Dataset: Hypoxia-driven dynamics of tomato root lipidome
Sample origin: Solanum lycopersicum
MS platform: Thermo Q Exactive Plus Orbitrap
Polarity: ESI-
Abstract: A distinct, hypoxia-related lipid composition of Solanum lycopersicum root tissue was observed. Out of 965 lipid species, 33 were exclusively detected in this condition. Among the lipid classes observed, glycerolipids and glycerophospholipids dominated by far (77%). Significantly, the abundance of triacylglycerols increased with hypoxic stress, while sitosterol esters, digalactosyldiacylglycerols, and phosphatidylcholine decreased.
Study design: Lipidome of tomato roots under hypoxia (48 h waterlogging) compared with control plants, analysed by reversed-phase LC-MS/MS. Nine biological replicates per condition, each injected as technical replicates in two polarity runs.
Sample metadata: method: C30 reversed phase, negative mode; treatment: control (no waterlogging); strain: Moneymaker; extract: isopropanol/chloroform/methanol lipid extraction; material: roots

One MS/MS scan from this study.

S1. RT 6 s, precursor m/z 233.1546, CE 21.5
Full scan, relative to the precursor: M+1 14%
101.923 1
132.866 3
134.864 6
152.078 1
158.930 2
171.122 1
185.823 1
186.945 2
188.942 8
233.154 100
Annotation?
Reads as inorganic or metal-containing ion. A better scan would help confirm this.
